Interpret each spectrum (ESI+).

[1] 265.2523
81.070: 83 (C6H9+)
83.086: 113 (C6H11+)
95.086: 90 (C7H11+)
97.101: 95 (C7H13+)
107.085: 75 (C8H11+)
111.117: 87 (C8H15+)
135.117: 66 (C10H15+)
149.132: 112 (C11H17+)
247.240: 406
265.252: 1000 (C18H33O+ precursor)
Composition C18H33O+; not identified further. Observed at 6.4 min.

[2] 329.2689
81.070: 772 (C6H9+)
83.086: 213 (C6H11+)
95.085: 1000 (C7H11+)
109.101: 517 (C8H13+)
121.102: 251 (C9H13+)
123.117: 211 (C9H15+)
135.116: 295 (C10H15+)
137.132: 260 (C10H17+)
233.227: 320 (C17H29+ (loss of C2H8O4))
311.258: 216 (C19H35O3+ (loss of H2O))
[M+H]+ of C19H36O4; a weak lead is Avocadene 1-acetate, C=CCCCCCCCCCCCC(O)CC(O)COC(C)=O or something close to it. Observed at 6.4 min.
Candidates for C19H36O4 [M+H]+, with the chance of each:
  Avocadene 1-acetate, C=CCCCCCCCCCCCC(O)CC(O)COC(C)=O: 67%
  [(3R,5R)-1,3-dihydroxyheptadec-16-en-5-yl] acetate, C=CCCCCCCCCCCC(CC(O)CCO)OC(C)=O: 7%
  3,5-dihydroxyheptadec-16-enyl acetate, C=CCCCCCCCCCCC(O)CC(O)CCOC(C)=O: 5%
  1,5-dihydroxyheptadec-16-en-3-yl acetate, C=CCCCCCCCCCCC(O)CC(CCO)OC(C)=O: 4%
  none of these: 17%

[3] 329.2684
81.071: 771 (C6H9+)
83.085: 254 (C6H11+)
95.086: 1000 (C7H11+)
97.101: 220 (C7H13+)
109.101: 675 (C8H13+)
121.102: 334 (C9H13+)
135.116: 230 (C10H15+)
233.228: 424
251.237: 241 (C17H31O+ (loss of C2H6O3))
293.249: 245
[M+H]+ of C19H36O4; a weak lead is Avocadene 1-acetate, C=CCCCCCCCCCCCC(O)CC(O)COC(C)=O or something close to it. Observed at 6.4 min.
Candidates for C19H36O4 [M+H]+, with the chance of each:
  Avocadene 1-acetate, C=CCCCCCCCCCCCC(O)CC(O)COC(C)=O: 67%
  [(3R,5R)-1,3-dihydroxyheptadec-16-en-5-yl] acetate, C=CCCCCCCCCCCC(CC(O)CCO)OC(C)=O: 7%
  3,5-dihydroxyheptadec-16-enyl acetate, C=CCCCCCCCCCCC(O)CC(O)CCOC(C)=O: 5%
  1,5-dihydroxyheptadec-16-en-3-yl acetate, C=CCCCCCCCCCCC(O)CC(CCO)OC(C)=O: 4%
  none of these: 17%

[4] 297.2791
95.084: 648 (C7H11+)
97.101: 335 (C7H13+)
109.102: 844 (C8H13+)
121.101: 750 (C9H13+)
123.116: 490 (C9H15+)
135.116: 556 (C10H15+)
233.228: 354
261.258: 925 (C19H33+ (loss of 2 H2O))
279.268: 627 (C19H35O+ (loss of H2O))
297.278: 1000 (C19H37O2+ precursor)
Likely formula C19H36O2 ([M+H]+, ion C19H37O2+). Observed at 6.4 min.

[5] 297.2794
81.070: 457 (C6H9+)
83.085: 412 (C6H11+)
95.085: 719 (C7H11+)
109.101: 503 (C8H13+)
121.100: 664 (C9H13+)
135.116: 532 (C10H15+)
149.131: 311
261.257: 842 (C19H33+ (loss of 2 H2O))
279.271: 347
297.280: 1000 (C19H37O2+ precursor)
Likely formula C19H36O2 ([M+H]+, ion C19H37O2+). Observed at 6.4 min.

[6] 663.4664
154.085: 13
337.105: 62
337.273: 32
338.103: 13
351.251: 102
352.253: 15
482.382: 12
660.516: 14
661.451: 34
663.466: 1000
Tentative composition C33H68NaO11+. Another ion of the same compound would help confirm this. Observed at 6.4 min.

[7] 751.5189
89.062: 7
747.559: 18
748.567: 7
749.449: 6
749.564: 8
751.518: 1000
Tentative composition C37H76NaO13+. Another ion of the same compound would help confirm this. Observed at 6.5 min.

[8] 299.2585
81.070: 102 (C6H9+)
95.086: 68 (C7H11+)
97.101: 113 (C7H13+)
123.116: 77 (C9H15+)
141.127: 270 (C9H17O+)
245.227: 106
253.252: 184 (C17H33O+ (loss of CH2O2))
263.238: 188 (C18H31O+ (loss of 2 H2O))
281.249: 207
299.258: 1000 (C18H35O3+ precursor)
Likely formula C18H34O3 ([M+H]+, ion C18H35O3+). Class: Fatty Acyls. Observed at 6.6 min.
Candidates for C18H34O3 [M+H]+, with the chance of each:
  10-Oxooctadecanoic acid, CCCCCCCCC(=O)CCCCCCCCC(=O)O: 26%
  FA 18:1+1O, CCCCCCCCC1OC1CCCCCCCC(=O)O: 5%
  none of these: 69%

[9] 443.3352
89.059: 8
165.091: 129 (C10H13O2+)
166.094: 11
441.325: 8
443.335: 1000 (C23H48NaO6+ precursor)
Likely formula C23H48O6 ([M+Na]+, ion C23H48NaO6+). Another ion of the same compound would help confirm this. Observed at 6.6 min.

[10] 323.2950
81.070: 138 (C6H9+)
87.044: 112 (C4H7O2+)
95.086: 180 (C7H11+)
109.102: 114 (C8H13+)
121.101: 166 (C9H13+)
135.117: 111 (C10H15+)
287.274: 184 (C21H35+ (loss of 2 H2O))
305.284: 168 (C21H37O+ (loss of H2O))
321.241: 258
323.295: 1000 (C21H39O2+ precursor)
Composition C21H39O2+; not identified further. Observed at 6.6 min.

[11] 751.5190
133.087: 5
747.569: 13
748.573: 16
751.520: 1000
Composition C37H76NaO13+; not identified further. Another ion of the same compound would help confirm this. Observed at 6.6 min.

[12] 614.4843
85.101: 39 (C6H13+)
89.059: 157 (C4H9O2+)
133.085: 161 (C6H13O3+)
177.112: 98 (C8H17O4+)
221.137: 31
277.254: 93
415.254: 45 (C18H39O10+)
597.457: 244 (C31H65O10+ (loss of NH3))
598.458: 96
614.484: 1000 (C31H68NO10+ precursor)
[M+NH4]+ of C31H64O10; a weak lead is CCCCCCCCCCCCCOCCOCCOCCOCCOCCOCCOCCOCCOCCO or something close to it. Observed at 6.8 min.
Candidates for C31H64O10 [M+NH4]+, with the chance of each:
  CCCCCCCCCCCCCOCCOCCOCCOCCOCCOCCOCCOCCOCCO: 37%
  CC(C)CCCCCCCCCCOCCOCCOCCOCCOCCOCCOCCOCCOCCO: 6%
  CCCCCCCCCCC(C)COCCOCCOCCOCCOCCOCCOCCOCCOCCO: 4%
  none of these: 53%

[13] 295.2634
87.044: 57 (C4H7O2+)
93.071: 14
95.049: 88 (C6H7O+)
95.086: 21
113.060: 575 (C6H9O2+)
114.063: 40
123.119: 13
295.263: 1000 (C19H35O2+ precursor)
Likely formula C19H34O2 ([M+H]+, ion C19H35O2+). Observed at 6.8 min.
Candidates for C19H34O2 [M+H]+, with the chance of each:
  tridecyl (2E,4E)-hexa-2,4-dienoate, CC=CC=CC(=O)OCCCCCCCCCCCCC: 13%
  none of these: 87%

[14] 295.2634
87.044: 51 (C4H7O2+)
93.072: 20
95.049: 82 (C6H7O+)
95.085: 19
109.099: 18
113.059: 547 (C6H9O2+)
114.063: 38
127.074: 26
277.254: 26
295.262: 1000 (C19H35O2+ precursor)
Likely formula C19H34O2 ([M+H]+, ion C19H35O2+). Observed at 6.8 min.
Candidates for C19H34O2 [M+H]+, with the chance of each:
  tridecyl (2E,4E)-hexa-2,4-dienoate, CC=CC=CC(=O)OCCCCCCCCCCCCC: 13%
  none of these: 87%

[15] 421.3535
85.101: 111 (C6H13+)
89.060: 884
113.132: 95 (C8H17+)
133.086: 800
151.096: 94 (C6H15O4+)
177.111: 221
195.124: 79
239.150: 1000
240.153: 88
421.354: 938 (C23H49O6+ precursor)
Likely formula C23H48O6 ([M+H]+, ion C23H49O6+). Observed at 6.8 min.
Candidates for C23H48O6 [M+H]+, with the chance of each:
  2-[2-[2-[2-(2-tridecoxyethoxy)ethoxy]ethoxy]ethoxy]ethanol, CCCCCCCCCCCCCOCCOCCOCCOCCOCCO: 46%
  CC(C)CC(C)CC(C)CC(C)COCCOCCOCCOCCOCCO: 4%
  CC(C)CC(C)CCCC(C)CCOCCOCCOCCOCCOCCO: 3%
  none of these: 47%

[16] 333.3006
81.071: 191 (C6H9+)
89.059: 938
107.071: 140
109.102: 279
113.133: 137 (C8H17+)
133.087: 400
149.060: 666
151.097: 1000 (C6H15O4+)
152.100: 170
333.301: 117 (C19H41O4+ precursor)
[M+H]+ of C19H40O4; a weak lead is 2-[2-(2-tridecoxyethoxy)ethoxy]ethanol, CCCCCCCCCCCCCOCCOCCOCCO or something close to it. Observed at 6.9 min.
Candidates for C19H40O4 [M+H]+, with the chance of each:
  2-[2-(2-tridecoxyethoxy)ethoxy]ethanol, CCCCCCCCCCCCCOCCOCCOCCO: 41%
  none of these: 59%

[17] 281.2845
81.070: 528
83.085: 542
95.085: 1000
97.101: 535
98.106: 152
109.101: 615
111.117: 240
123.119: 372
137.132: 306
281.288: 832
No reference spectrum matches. No confident formula. Low-mass fragments fit 137.132 C10H17+, 111.117 C8H15+, 109.101 C8H13+, 97.101 C7H13+, 83.085 C6H11+, 81.070 C6H9+. Observed at 6.9 min.

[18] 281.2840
81.070: 776 (C6H9+)
83.085: 537 (C6H11+)
95.086: 1000 (C7H11+)
97.101: 754 (C7H13+)
109.099: 530
111.116: 486 (C8H15+)
123.115: 326
151.146: 169
165.165: 252
281.284: 556 (C19H37O+ precursor)
Composition C19H37O+; not identified further. A better scan would help confirm this. Observed at 6.9 min.

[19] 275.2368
81.032: 201
81.069: 62
83.086: 59 (C6H11+)
95.049: 406 (C6H7O+)
95.086: 59 (C7H11+)
96.052: 97
107.047: 103
121.102: 53 (C9H13+)
154.958: 39
275.236: 1000 (C19H31O+ precursor)
Likely formula C19H30O ([M+H]+, ion C19H31O+). Observed at 6.9 min.
Candidates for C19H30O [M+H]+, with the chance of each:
  Androstenol, CC12C=CCC1C1CCC3CC(O)CCC3(C)C1CC2: 46%
  CC12CCCC1C1CCC3CC(=O)CCC3(C)C1CC2: 7%
  7-Oxosteroid, CC12CCCC1C1C(=O)CC3CCCCC3(C)C1CC2: 3%
  none of these: 44%

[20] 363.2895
81.069: 152 (C6H9+)
133.101: 127 (C10H13+)
135.116: 169 (C10H15+)
147.115: 140
149.131: 164
189.163: 133 (C14H21+)
247.240: 161
285.257: 1000 (C21H33+ (loss of C2H6O3))
286.262: 255
363.291: 212 (C23H39O3+ precursor)
Tentative composition C23H39O3+. A better scan would help confirm this. Observed at 6.9 min.
Candidates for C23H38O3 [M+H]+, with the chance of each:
  CC(=O)OC1CC2C3CCC4CCCCC4(C)C3CCC2(C)C1C(C)O: 11%
  CC(=O)OCCC1(O)CCC2C3CCC4CCCCC4(C)C3CCC21C: 10%
  CCC1(O)CCC2C3CCC4CC(OC(C)=O)CCC4(C)C3CCC21C: 8%
  none of these: 71%

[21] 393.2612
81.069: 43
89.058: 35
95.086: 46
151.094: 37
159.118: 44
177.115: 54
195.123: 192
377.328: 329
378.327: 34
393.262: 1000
Tentative composition C21H38NaO5+. Another ion of the same compound would help confirm this. Observed at 6.9 min.

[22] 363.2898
121.099: 132
135.117: 159 (C10H15+)
203.178: 133 (C15H23+)
245.230: 187
247.239: 172
285.257: 1000 (C21H33+ (loss of C2H6O3))
286.260: 190
303.272: 106
361.268: 297
363.285: 229 (C23H39O3+ precursor)
Tentative composition C23H39O3+. A better scan would help confirm this. Observed at 6.9 min.
Candidates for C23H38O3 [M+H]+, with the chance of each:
  CC(=O)OC1CC2C3CCC4CCCCC4(C)C3CCC2(C)C1C(C)O: 11%
  CC(=O)OCCC1(O)CCC2C3CCC4CCCCC4(C)C3CCC21C: 10%
  CCC1(O)CCC2C3CCC4CC(OC(C)=O)CCC4(C)C3CCC21C: 8%
  none of these: 71%

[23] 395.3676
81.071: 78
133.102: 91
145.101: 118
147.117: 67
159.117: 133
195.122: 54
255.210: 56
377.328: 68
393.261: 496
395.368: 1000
Tentative composition C29H47+. A better scan would help confirm this. Observed at 7.0 min.

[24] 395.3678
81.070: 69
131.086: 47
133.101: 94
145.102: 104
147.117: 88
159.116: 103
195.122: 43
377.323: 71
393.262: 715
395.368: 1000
Tentative composition C29H47+. A better scan would help confirm this. Observed at 7.0 min.

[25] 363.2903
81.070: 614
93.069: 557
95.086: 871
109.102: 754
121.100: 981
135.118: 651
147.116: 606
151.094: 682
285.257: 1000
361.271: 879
Composition C23H39O3+; not identified further. Observed at 7.0 min.

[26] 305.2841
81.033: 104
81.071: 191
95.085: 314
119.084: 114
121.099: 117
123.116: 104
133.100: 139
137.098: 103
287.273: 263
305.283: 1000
Composition C21H37O+; not identified further. A better scan would help confirm this. Observed at 7.0 min.

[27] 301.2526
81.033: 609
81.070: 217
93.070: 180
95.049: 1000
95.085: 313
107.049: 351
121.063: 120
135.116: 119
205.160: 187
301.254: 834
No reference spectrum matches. Formula candidates: C21H33O+ (50% of fragment height). Assuming C21H33O+: fragments: 135.116 C10H15+, 107.049 C7H7O+, 95.085 C7H11+, 95.049 C6H7O+, 93.070 C7H9+, 81.070 C6H9+, 81.033 C5H5O+. Observed at 7.0 min.

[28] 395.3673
81.070: 96 (C6H9+)
85.102: 82 (C6H13+)
95.085: 68 (C7H11+)
131.086: 56 (C10H11+)
133.101: 87 (C10H13+)
145.101: 201 (C11H13+)
147.116: 102 (C11H15+)
159.117: 168 (C12H15+)
173.134: 60
395.367: 1000 (C29H47+ precursor)
Tentative composition C29H47+. Class: Steroids and steroid derivatives. Observed at 7.1 min.
Candidates, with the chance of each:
  Ikshusterol, CCC(CCC(C)C1CCC2C3C(O)C=C4CC(O)CCC4(C)C3CCC12C)C(C)C as [M+H-2H2O]+: 19%
  Stigmast-4-ene-3,6-diol, CCC(CCC(C)C1CCC2C3CC(O)C4=CC(O)CCC4(C)C3CCC12C)C(C)C as [M+H-2H2O]+: 4%
  CCC(CCC(C)C1CCC2C3C=CC4=CC=CCC4(C)C3CCC12C)C(C)C as [M+H]+: 4%
  none of these: 73%

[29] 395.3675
81.070: 88 (C6H9+)
95.086: 48 (C7H11+)
133.100: 125
145.100: 170
147.116: 97 (C11H15+)
159.117: 195 (C12H15+)
213.163: 51 (C16H21+)
301.253: 114
319.265: 54
395.367: 1000 (C29H47+ precursor)
Tentative composition C29H47+. Observed at 7.1 min.
Candidates, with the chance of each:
  Ikshusterol, CCC(CCC(C)C1CCC2C3C(O)C=C4CC(O)CCC4(C)C3CCC12C)C(C)C as [M+H-2H2O]+: 19%
  Stigmast-4-ene-3,6-diol, CCC(CCC(C)C1CCC2C3CC(O)C4=CC(O)CCC4(C)C3CCC12C)C(C)C as [M+H-2H2O]+: 4%
  CCC(CCC(C)C1CCC2C3C=CC4=CC=CCC4(C)C3CCC12C)C(C)C as [M+H]+: 4%
  none of these: 73%

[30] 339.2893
81.070: 733 (C6H9+)
83.085: 407 (C6H11+)
93.069: 278 (C7H9+)
95.086: 838 (C7H11+)
97.101: 314 (C7H13+)
109.101: 577 (C8H13+)
123.115: 289
135.115: 271
261.259: 522
337.105: 1000
Composition C21H39O3+; not identified further. Observed at 7.1 min.

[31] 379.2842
81.033: 170 (C5H5O+)
87.044: 155 (C4H7O2+)
95.049: 190 (C6H7O+)
95.085: 105 (C7H11+)
113.060: 476 (C6H9O2+)
135.117: 105 (C10H15+)
219.210: 183 (C16H27+)
301.253: 1000 (C21H33O+ (loss of C2H6O3))
302.256: 216
319.263: 456 (C21H35O2+ (loss of C2H4O2))
[M+H]+ of C23H38O4; a weak lead is Persenone A, CCCCCC=CCC=CCCCCCC=CC(=O)CC(O)COC(C)=O or something close to it. Observed at 7.1 min.
Candidates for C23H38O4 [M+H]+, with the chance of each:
  Persenone A, CCCCCC=CCC=CCCCCCC=CC(=O)CC(O)COC(C)=O: 52%
  none of these: 48%

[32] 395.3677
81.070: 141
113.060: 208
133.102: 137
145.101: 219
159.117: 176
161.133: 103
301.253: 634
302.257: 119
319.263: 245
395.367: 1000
Tentative composition C29H47+. A better scan would help confirm this. Observed at 7.1 min.

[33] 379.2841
81.034: 169 (C5H5O+)
87.044: 161 (C4H7O2+)
95.049: 238 (C6H7O+)
113.059: 477 (C6H9O2+)
121.101: 124 (C9H13+)
135.117: 98 (C10H15+)
219.210: 183 (C16H27+)
301.252: 1000 (C21H33O+ (loss of C2H6O3))
302.256: 213
319.263: 402 (C21H35O2+ (loss of C2H4O2))
[M+H]+ of C23H38O4; a weak lead is Persenone A, CCCCCC=CCC=CCCCCCC=CC(=O)CC(O)COC(C)=O or something close to it. Observed at 7.1 min.
Candidates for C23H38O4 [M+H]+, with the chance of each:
  Persenone A, CCCCCC=CCC=CCCCCCC=CC(=O)CC(O)COC(C)=O: 52%
  none of these: 48%

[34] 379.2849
81.033: 144 (C5H5O+)
87.044: 110 (C4H7O2+)
95.049: 144 (C6H7O+)
113.060: 437 (C6H9O2+)
135.116: 110 (C10H15+)
219.211: 185 (C16H27+)
283.242: 106 (C21H31+ (loss of C2H8O4))
301.253: 1000 (C21H33O+ (loss of C2H6O3))
302.256: 166
319.263: 350 (C21H35O2+ (loss of C2H4O2))
[M+H]+ of C23H38O4; a weak lead is Persenone A, CCCCCC=CCC=CCCCCCC=CC(=O)CC(O)COC(C)=O or something close to it. Observed at 7.1 min.
Candidates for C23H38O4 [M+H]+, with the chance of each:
  Persenone A, CCCCCC=CCC=CCCCCCC=CC(=O)CC(O)COC(C)=O: 52%
  none of these: 48%

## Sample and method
Sample origin: Homo sapiens
Instrument: maXis
Study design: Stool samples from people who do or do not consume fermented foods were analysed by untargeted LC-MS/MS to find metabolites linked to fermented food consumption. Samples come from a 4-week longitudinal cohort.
Material: feces
Data set: Danone fermentation study
MassIVE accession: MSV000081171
